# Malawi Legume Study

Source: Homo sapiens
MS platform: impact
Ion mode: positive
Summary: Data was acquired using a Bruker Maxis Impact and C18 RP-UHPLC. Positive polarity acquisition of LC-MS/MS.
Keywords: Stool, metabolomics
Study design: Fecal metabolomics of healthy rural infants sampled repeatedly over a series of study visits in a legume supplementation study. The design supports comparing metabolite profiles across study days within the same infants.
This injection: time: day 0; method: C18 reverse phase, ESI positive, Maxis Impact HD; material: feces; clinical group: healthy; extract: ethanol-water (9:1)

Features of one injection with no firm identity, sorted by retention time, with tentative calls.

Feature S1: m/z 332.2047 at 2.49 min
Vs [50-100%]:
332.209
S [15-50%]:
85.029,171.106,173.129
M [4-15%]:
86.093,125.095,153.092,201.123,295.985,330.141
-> Best ion formula, uncertain: C16H30NO6+. This scan alone may not settle the call.

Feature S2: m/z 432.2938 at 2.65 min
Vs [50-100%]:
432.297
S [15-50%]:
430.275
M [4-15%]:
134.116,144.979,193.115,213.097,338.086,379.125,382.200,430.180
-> No confident match or formula.

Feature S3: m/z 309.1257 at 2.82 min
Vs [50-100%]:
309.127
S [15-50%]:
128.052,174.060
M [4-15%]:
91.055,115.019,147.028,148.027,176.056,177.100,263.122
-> Likely benzylpenilloic acid, CC1(C)SC(CNC(=O)Cc2ccccc2)NC1C(=O)O (C15H20N2O3S, [M+H]+).

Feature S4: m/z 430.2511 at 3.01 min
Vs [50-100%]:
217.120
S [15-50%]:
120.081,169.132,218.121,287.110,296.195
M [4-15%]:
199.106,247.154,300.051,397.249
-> By mass alone: 120.081 C8H10N+. Possible markers: 120.081 (phenylalanine immonium).

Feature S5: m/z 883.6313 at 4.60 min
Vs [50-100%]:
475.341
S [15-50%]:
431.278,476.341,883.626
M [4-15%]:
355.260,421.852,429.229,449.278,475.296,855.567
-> No annotation.

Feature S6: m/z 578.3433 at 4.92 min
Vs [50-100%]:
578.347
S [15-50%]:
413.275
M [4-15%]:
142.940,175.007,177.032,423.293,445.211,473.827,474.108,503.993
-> Ion formula C33H49NNaO6+; adduct and structure open. This ion alone may not settle the call.

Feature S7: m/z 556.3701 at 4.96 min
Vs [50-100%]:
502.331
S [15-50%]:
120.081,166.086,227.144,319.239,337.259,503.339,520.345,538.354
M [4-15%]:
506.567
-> By mass alone: 120.081 C8H10N+. Possible markers: 120.081 (phenylalanine immonium).
